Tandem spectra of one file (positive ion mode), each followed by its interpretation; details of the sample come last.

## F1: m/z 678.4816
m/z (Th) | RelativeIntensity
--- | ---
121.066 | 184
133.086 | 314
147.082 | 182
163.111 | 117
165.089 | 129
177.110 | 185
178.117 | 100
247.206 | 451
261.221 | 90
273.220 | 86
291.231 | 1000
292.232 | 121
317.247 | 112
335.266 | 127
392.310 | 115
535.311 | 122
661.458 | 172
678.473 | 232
C35H68NO11+; most likely C35H64O11 as [M+NH4]+. No structure assigned. (p = 0.73). tR 11.5 min.
Structure candidates for C35H64O11 [M+NH4]+, most likely first: CCCCCCCCCc1ccc(OCCOCCOCCOCCOCCOCCOCCOCCOCCOCCO)cc1 (0.26); CCCCCCC(C)(C)c1ccc(OCCOCCOCCOCCOCCOCCOCCOCCOCCOCCO)cc1 (0.16); CC(C)CC(C)CC(C)c1ccc(OCCOCCOCCOCCOCCOCCOCCOCCOCCOCCO)cc1 (0.04); other (0.54)
Assigned peaks: 121.066 C8H9O+; 133.086 C6H13O3+; 147.082 C10H11O+; 163.111 C11H15O+; 165.089 C10H13O2+; 247.206 C17H27O+; 261.221 C18H29O+; 273.220 C19H29O+; 291.231 C19H31O2+; 317.247 C21H33O2+; 535.311 C26H47O11+ (loss of C9H21N); 661.458 C35H65O11+ (loss of NH3); 678.473 C35H68NO11+ (precursor)

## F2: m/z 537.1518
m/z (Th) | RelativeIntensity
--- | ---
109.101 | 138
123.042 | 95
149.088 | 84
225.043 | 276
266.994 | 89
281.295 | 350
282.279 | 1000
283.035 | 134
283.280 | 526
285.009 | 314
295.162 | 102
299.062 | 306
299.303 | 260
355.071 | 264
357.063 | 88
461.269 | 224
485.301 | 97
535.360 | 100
Likely siloxane background ion. This scan alone may not settle the call. (p = 0.92). tR 12.1 min.

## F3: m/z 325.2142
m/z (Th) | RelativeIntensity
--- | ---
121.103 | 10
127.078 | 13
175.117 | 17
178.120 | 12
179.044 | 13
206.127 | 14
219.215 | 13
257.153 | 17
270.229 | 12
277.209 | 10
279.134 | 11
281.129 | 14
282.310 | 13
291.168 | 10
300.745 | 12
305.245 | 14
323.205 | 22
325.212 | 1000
Ion formula C20H30NaO2+; adduct and structure open. Another ion of the same compound would help confirm this. tR 11.6 min.

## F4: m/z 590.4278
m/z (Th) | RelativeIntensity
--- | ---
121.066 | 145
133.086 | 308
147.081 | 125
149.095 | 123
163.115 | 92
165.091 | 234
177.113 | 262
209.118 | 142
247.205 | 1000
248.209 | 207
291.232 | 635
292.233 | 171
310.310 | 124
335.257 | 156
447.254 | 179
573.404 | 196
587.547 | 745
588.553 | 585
Tentatively CCCCCCCCCc1ccc(OCCOCCOCCOCCOCCOCCOCCOCCO)cc1 (C31H56O9, [M+NH4]+). (p = 0.68). tR 11.5 min.
Structure candidates for C31H56O9 [M+NH4]+, most likely first: CCCCCCCCCc1ccc(OCCOCCOCCOCCOCCOCCOCCOCCO)cc1 (0.68); other (0.32)
Assigned peaks: 121.066 C8H9O+; 147.081 C10H11O+; 149.095 C10H13O+; 165.091 C10H13O2+; 209.118 C12H17O3+; 247.205 C17H27O+; 291.232 C19H31O2+; 310.310 C20H40NO+; 447.254 C22H39O9+ (loss of C9H21N); 573.404 C31H57O9+ (loss of NH3)

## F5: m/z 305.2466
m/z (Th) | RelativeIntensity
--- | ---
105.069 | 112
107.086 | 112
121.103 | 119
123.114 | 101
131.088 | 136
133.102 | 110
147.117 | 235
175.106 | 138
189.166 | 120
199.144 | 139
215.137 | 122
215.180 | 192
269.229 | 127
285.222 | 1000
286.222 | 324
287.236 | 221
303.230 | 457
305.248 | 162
Ion formula C20H33O2+; adduct and structure open. tR 11.7 min.

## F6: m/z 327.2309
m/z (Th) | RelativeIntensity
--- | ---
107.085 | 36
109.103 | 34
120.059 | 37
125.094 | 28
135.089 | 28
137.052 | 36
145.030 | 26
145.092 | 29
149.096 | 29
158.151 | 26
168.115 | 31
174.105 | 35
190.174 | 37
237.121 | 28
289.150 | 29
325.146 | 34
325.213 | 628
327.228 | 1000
Ion formula C20H32NaO2+; adduct and structure open. Another ion of the same compound would help confirm this. tR 11.7 min.

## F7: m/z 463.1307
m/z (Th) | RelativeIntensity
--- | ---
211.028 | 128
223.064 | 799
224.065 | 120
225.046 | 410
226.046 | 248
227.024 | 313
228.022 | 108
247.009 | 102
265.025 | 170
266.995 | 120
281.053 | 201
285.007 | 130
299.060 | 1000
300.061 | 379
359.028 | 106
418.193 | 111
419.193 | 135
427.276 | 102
Formula: undetermined. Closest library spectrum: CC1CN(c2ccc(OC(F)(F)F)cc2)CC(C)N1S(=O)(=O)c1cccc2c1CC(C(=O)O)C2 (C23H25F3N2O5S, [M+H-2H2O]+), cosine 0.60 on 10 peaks; too weak to name it. tR 11.7 min.

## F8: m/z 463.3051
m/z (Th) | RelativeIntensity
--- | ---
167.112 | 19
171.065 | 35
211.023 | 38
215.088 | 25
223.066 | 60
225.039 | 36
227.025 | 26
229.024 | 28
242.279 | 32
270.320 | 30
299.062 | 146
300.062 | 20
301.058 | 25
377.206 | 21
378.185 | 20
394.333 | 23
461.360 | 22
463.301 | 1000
Best ion formula, uncertain: C25H44NaO6+. Another ion of the same compound would help confirm this. tR 11.6 min.

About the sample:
Study organism: Colostethus panamansis
Mass spectrometer: maXis
Setting: ventral skin
Extract: ethyl acetate
Medium: R2A broth
Dataset: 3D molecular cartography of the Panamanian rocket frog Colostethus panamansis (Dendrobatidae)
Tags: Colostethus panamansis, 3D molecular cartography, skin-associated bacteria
